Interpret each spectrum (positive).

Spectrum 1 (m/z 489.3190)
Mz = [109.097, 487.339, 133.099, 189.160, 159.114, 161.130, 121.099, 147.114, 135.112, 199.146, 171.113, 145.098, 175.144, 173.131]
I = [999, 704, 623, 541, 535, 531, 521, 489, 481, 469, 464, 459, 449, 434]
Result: Tentative composition C29H45O6+. A better scan would help confirm this. Much of the strong signal is not assigned to this ion. It comes off at 5.0 min.

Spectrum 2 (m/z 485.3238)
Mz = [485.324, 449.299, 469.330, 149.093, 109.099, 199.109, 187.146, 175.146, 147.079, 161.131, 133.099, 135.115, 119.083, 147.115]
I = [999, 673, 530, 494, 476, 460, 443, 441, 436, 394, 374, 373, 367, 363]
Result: Tentative composition C30H45O5+. A better scan would help confirm this. Much of the strong signal is not assigned to this ion. It comes off at 5.0 min.

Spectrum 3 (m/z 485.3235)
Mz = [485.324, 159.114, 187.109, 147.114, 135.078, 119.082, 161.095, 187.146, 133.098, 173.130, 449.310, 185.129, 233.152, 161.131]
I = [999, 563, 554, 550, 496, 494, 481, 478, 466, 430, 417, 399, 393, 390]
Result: Ion formula C30H45O5+; adduct and structure open. A better scan would help confirm this. Much of the strong signal is not assigned to this ion. It comes off at 5.0 min.

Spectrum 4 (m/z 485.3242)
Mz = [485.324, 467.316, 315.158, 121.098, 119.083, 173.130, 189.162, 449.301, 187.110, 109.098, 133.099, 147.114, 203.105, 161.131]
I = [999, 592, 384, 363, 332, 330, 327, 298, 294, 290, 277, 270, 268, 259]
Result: Ion formula C30H45O5+; adduct and structure open. A better scan would help confirm this. Much of the strong signal is not assigned to this ion. It comes off at 5.0 min.

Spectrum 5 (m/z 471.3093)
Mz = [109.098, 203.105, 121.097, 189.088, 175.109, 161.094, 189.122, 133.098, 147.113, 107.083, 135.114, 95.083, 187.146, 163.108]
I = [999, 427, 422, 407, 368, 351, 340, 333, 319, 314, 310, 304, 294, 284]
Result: Ion formula C29H43O5+; adduct and structure open. A better scan would help confirm this. Much of the strong signal is not assigned to this ion. It comes off at 5.0 min.

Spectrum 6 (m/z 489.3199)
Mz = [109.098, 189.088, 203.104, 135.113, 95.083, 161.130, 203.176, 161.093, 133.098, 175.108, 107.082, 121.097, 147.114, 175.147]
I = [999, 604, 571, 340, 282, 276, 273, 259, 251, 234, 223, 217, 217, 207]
label = ["", "C10H14NaO2+", "C11H16NaO2+", "", "", "", "", "C9H14NaO+", "", "", "", "", "", ""]
Result: Tentative composition C27H46NaO6+. A better scan would help confirm this. Confidence 0.79. It comes off at 5.0 min.

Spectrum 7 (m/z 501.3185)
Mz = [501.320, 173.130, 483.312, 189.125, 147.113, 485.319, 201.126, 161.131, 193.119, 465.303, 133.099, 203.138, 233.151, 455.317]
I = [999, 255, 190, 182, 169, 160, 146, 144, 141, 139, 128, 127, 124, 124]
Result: Tentative composition C30H45O6+. A better scan would help confirm this. It comes off at 5.1 min.

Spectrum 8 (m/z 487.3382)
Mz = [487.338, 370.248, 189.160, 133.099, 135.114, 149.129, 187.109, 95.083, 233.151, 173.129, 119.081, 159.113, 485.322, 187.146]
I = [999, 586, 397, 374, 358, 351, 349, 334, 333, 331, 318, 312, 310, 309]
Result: Tentative composition C30H47O5+. A better scan would help confirm this. Much of the strong signal is not assigned to this ion. It comes off at 5.1 min.

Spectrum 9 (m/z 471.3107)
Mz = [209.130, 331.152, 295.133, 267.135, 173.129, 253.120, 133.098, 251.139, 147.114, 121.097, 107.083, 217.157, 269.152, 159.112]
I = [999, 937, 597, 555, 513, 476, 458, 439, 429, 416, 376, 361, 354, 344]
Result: Ion formula C29H43O5+; adduct and structure open. A better scan would help confirm this. Much of the strong signal is not assigned to this ion. It comes off at 5.1 min.

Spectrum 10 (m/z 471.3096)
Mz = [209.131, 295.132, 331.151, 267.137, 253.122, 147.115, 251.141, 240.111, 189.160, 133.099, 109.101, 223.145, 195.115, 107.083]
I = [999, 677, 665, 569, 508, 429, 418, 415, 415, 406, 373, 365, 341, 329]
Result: Ion formula C29H43O5+; adduct and structure open. A better scan would help confirm this. It comes off at 5.1 min.

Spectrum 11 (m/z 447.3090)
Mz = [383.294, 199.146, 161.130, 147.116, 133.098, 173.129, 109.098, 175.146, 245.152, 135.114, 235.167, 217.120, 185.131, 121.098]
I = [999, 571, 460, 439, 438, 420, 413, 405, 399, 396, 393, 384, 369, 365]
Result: Ion formula C27H43O5+; adduct and structure open. A better scan would help confirm this. Much of the strong signal is not assigned to this ion. It comes off at 5.1 min.

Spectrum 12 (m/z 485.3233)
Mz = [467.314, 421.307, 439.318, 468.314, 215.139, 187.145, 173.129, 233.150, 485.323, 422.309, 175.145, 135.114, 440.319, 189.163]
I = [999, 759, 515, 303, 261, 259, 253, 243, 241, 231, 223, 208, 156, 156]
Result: Ion formula C30H45O5+; adduct and structure open. A better scan would help confirm this. Much of the strong signal is not assigned to this ion. It comes off at 5.2 min.

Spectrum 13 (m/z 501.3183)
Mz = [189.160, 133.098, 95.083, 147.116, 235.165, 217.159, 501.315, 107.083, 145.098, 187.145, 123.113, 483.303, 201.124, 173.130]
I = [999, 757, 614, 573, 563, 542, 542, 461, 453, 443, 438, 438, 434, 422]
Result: No confident formula. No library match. It comes off at 5.3 min.

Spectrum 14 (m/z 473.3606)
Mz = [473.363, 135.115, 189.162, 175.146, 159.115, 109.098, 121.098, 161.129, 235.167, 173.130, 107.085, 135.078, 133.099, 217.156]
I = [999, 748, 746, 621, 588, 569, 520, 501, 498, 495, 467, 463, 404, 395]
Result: Ion formula C30H49O4+; adduct and structure open. Much of the strong signal is not assigned to this ion. It comes off at 5.3 min.

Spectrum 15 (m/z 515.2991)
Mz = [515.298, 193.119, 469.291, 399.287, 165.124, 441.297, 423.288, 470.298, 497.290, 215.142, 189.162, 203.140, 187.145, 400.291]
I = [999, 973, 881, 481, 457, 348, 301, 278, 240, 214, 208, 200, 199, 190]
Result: Ion formula C30H43O7+; adduct and structure open. A better scan would help confirm this. Much of the strong signal is not assigned to this ion. It comes off at 5.3 min.

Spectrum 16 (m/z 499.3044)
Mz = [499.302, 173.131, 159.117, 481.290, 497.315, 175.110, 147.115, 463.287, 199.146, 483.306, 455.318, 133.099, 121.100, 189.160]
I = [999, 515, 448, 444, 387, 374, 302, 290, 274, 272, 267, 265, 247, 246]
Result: Ion formula C30H43O6+; adduct and structure open. A better scan would help confirm this. Much of the strong signal is not assigned to this ion. It comes off at 5.4 min.

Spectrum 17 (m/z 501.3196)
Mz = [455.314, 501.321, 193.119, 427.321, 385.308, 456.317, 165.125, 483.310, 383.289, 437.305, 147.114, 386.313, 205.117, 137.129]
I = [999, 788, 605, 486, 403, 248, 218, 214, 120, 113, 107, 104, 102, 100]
label = ["C29H43O4+", "C30H45O6+ precursor", "", "C28H43O3+", "C26H41O2+", "", "", "C30H43O5+", "", "C29H41O3+", "", "", "", ""]
Result: Ion formula C30H45O6+; adduct and structure open. A better scan would help confirm this. Confidence 0.96. It comes off at 5.4 min.

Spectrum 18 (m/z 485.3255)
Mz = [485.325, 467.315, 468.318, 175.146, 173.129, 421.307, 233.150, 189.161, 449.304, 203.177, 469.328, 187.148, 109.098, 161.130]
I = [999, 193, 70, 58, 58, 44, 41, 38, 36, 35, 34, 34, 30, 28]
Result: Ion formula C30H45O5+; adduct and structure open. A better scan would help confirm this. It comes off at 5.4 min.

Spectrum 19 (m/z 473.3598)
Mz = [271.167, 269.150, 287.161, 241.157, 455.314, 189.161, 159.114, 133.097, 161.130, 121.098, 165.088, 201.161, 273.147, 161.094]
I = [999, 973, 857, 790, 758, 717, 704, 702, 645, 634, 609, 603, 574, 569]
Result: Ion formula C30H49O4+; adduct and structure open. A better scan would help confirm this. Much of the strong signal is not assigned to this ion. It comes off at 5.4 min.

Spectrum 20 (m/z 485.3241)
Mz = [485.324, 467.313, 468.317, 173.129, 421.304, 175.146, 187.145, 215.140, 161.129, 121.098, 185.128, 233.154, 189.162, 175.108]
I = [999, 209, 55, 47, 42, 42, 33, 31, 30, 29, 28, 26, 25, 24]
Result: Ion formula C30H45O5+; adduct and structure open. A better scan would help confirm this. It comes off at 5.5 min.

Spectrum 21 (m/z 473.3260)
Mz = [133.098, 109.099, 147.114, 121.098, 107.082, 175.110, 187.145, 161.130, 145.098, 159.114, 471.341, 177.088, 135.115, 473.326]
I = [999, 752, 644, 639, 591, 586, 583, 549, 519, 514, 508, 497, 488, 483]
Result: Ion formula C29H45O5+; adduct and structure open. Much of the strong signal is not assigned to this ion. It comes off at 5.5 min.

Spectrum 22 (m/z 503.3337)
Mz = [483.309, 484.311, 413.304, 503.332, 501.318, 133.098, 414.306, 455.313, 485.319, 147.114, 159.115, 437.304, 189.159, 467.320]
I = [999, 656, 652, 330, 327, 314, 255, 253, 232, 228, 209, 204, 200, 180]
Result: Tentative composition C30H47O6+. A better scan would help confirm this. Much of the strong signal is not assigned to this ion. It comes off at 5.5 min.

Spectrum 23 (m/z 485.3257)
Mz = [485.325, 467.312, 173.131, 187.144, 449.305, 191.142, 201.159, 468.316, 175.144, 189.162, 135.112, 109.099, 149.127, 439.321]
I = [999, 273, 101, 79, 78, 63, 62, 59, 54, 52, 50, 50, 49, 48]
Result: Ion formula C30H45O5+; adduct and structure open. It comes off at 5.6 min.

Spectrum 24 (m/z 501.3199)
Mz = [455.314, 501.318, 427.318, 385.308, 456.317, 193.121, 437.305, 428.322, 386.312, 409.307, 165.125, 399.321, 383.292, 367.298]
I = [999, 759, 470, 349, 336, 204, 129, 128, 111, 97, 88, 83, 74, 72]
label = ["C29H43O4+", "C30H45O6+ precursor", "", "C26H41O2+", "", "", "C29H41O3+", "", "", "", "", "", "C26H39O2+", "C26H39O+"]
Result: Tentative composition C30H45O6+. A better scan would help confirm this. Confidence 0.90. It comes off at 5.6 min.

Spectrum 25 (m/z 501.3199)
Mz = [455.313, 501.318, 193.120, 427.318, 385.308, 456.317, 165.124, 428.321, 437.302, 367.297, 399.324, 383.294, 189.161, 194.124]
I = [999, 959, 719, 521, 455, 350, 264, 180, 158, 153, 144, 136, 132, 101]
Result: Tentative composition C30H45O6+. A better scan would help confirm this. It comes off at 5.6 min.

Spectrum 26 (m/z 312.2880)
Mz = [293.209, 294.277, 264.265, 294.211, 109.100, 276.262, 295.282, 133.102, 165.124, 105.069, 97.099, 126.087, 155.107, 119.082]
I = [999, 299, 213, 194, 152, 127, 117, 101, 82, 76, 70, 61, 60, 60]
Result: Ion formula C19H38NO2+; adduct and structure open. Much of the strong signal is not assigned to this ion. It comes off at 5.7 min.

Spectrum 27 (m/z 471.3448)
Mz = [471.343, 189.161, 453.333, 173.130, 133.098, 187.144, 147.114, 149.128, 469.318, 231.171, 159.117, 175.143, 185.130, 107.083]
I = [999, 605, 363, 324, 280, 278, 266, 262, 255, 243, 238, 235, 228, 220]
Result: Precursor loses H2O to 453.333. Fragments with one fitting formula: 159.117 C12H15+, 149.128 C6H17N2O2+. No confident formula. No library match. It comes off at 5.7 min.

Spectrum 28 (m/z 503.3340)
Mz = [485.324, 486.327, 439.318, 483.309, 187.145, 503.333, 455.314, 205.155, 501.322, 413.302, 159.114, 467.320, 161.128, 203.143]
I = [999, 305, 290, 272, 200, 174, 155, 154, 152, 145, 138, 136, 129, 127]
label = ["C28H46NaO5+", "", "C27H44NaO3+", "", "", "C28H48NaO6+ precursor", "C27H44NaO4+", "C12H22NaO+", "", "C25H42NaO3+", "", "", "", "C14H19O+"]
Result: Tentative composition C28H48NaO6+. A better scan would help confirm this. Confidence 0.82. It comes off at 5.7 min.

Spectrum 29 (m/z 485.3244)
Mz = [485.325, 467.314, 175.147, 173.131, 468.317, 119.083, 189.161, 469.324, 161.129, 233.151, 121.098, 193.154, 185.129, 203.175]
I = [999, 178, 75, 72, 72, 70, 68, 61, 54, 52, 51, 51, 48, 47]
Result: Ion formula C30H45O5+; adduct and structure open. A better scan would help confirm this. It comes off at 5.8 min.

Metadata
Source: Atta texana
Instrument: maXis
Setting: fungus garden layer D
Method: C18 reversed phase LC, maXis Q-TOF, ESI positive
Material: fungus garden
Extract: dichloromethane-methanol (2:1)
Data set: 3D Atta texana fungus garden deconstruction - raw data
Keywords: Atta texana, Fungus-growing Atta texana
Accession: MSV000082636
